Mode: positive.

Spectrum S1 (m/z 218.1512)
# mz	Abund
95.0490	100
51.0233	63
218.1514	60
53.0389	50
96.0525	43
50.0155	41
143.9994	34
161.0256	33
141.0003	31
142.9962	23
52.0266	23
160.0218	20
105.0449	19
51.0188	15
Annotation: The ion is C12H21NNaO+. This ion alone may not settle the call. tR 11.1 min.

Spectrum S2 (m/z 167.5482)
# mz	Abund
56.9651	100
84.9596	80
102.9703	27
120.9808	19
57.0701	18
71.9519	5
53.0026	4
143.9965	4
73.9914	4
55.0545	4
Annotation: Likely inorganic or metal-containing ion. Estimated probability 0.80. tR 11.1 min.

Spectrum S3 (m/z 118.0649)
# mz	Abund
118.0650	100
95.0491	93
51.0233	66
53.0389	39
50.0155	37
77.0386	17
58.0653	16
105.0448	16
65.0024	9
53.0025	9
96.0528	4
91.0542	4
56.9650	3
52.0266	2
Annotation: The ion is C8H8N+. Estimated probability 0.99. tR 11.1 min.
Peak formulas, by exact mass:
  m/z 118.0650 precursor
  m/z 77.0386 C6H5+ (loss of C2H3N)
  m/z 53.0389 C4H5+ (loss of C4H3N)
  m/z 51.0233 C4H3+ (loss of C4H5N)
  m/z 50.0155 C4H2+•

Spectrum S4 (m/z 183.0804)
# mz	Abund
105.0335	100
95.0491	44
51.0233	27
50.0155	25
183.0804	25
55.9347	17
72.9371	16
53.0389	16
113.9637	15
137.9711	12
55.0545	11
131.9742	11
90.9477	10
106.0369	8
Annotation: [M+H]+ of C13H10O; best candidate, uncertain: Benzophenone, O=C(c1ccccc1)c1ccccc1. Estimated probability 0.58. tR 11.1 min.
Peak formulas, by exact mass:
  m/z 183.0804 precursor
  m/z 105.0335 C7H5O+ (loss of C6H6)
  m/z 95.0491 C6H7O+ (loss of C7H4)
  m/z 53.0389 C4H5+
  m/z 51.0233 C4H3+
  m/z 50.0155 C4H2+•
Structure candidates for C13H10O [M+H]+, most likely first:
  Benzophenone, O=C(c1ccccc1)c1ccccc1 0.58
  cyclohexa-1,3,4-trien-1-yl(phenyl)methanone, O=C(C1=CC=C=CC1)c1ccccc1 0.12
  2-(2-phenylethynyl)-2H-pyran, C(#CC1C=CC=CO1)c1ccccc1 0.05
  not listed 0.25

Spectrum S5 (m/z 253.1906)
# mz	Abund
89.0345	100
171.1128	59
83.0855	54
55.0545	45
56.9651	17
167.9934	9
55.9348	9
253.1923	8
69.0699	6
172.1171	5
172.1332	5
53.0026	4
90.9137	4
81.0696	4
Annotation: [M+H]+ of C14H24N2O2; best candidate, uncertain: N,N'-Dicyclohexyloxamide, O=C(NC1CCCCC1)C(=O)NC1CCCCC1. Estimated probability 0.61. tR 11.1 min.
Peak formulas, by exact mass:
  m/z 253.1923 precursor
  m/z 172.1332 C9H18NO2+ (loss of C5H7N)
  m/z 171.1128 C8H15N2O2+ (loss of C6H10)
  m/z 89.0345 C2H5N2O2+
  m/z 83.0855 C6H11+
  m/z 69.0699 C5H9+
  m/z 55.0545 C4H7+
  m/z 53.0026 C3HO+
Structure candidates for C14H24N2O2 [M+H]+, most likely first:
  N,N'-Dicyclohexyloxamide, O=C(NC1CCCCC1)C(=O)NC1CCCCC1 0.61
  not listed 0.39

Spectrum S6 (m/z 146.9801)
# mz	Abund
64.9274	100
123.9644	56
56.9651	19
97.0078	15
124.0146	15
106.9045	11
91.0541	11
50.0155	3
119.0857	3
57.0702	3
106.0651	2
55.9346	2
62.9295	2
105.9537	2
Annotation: Likely inorganic or metal-containing ion. Estimated probability 0.80. tR 11.1 min.

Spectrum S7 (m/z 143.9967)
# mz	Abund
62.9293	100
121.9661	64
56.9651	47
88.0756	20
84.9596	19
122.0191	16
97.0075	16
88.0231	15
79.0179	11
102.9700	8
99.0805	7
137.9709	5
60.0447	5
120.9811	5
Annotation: Likely inorganic or metal-containing ion. Estimated probability 0.80. tR 11.0 min.

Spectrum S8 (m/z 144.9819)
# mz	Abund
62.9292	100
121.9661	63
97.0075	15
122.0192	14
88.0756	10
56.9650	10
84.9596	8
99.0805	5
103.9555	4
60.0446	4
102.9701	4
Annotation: Likely inorganic or metal-containing ion. This scan alone may not settle the call. Estimated probability 0.78. tR 11.2 min.

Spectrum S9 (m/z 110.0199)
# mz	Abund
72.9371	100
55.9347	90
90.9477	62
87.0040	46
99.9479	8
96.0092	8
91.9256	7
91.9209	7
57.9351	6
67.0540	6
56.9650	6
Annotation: Likely inorganic or metal-containing ion. Estimated probability 0.80. tR 11.1 min.

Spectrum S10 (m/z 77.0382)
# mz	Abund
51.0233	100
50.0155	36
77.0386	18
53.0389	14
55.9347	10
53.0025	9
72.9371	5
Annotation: [M+H-H2O]+ of C6H6O; best candidate, uncertain: Phenol, Oc1ccccc1. Estimated probability 0.68. tR 11.1 min.
Peak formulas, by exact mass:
  m/z 77.0386 precursor
  m/z 51.0233 C4H3+ (loss of C2H2)
  m/z 50.0155 C4H2+•
Structure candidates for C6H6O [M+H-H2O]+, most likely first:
  Phenol, Oc1ccccc1 0.68
  not listed 0.32

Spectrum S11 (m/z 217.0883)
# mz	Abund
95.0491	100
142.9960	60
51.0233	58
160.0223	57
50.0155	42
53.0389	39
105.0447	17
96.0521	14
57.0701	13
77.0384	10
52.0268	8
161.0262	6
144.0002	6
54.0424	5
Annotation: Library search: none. No confident formula. By mass alone: 95.0491 C6H7O+, 57.0701 C4H9+, 53.0389 C4H5+, 51.0233 C4H3+. tR 11.1 min.

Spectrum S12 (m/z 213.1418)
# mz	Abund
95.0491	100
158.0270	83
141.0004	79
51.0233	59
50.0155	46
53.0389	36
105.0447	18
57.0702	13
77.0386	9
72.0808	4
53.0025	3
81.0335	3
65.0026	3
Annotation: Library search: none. No confident formula. By mass alone: 57.0702 C4H9+, 53.0389 C4H5+, 51.0233 C4H3+. tR 11.1 min.

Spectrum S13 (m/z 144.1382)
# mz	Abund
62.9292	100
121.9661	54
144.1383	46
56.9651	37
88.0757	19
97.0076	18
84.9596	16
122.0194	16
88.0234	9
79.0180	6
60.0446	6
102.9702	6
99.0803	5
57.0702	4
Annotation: C8H18NO+; most likely C8H17NO as [M+H]+. No structure assigned. Some main peaks are unassigned, so the spectrum may be mixed. tR 11.0 min.

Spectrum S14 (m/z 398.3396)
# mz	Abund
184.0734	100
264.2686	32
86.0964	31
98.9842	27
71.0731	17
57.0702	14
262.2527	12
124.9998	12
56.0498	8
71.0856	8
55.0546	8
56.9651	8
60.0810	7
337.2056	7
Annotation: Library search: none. No confident formula. By mass alone: 86.0964 C5H12N+, 71.0856 C5H11+, 60.0810 C3H10N+, 57.0702 C4H9+, 56.0498 C3H6N+, 55.0546 C4H7+. tR 11.1 min.

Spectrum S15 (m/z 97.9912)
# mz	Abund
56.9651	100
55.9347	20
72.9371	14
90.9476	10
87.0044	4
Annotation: Likely inorganic or metal-containing ion. Estimated probability 0.80. tR 11.1 min.

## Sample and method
Organism: Homo sapiens
Acquired on: Q Exactive
Material: plasma
Clinical group: first episode psychosis
Title: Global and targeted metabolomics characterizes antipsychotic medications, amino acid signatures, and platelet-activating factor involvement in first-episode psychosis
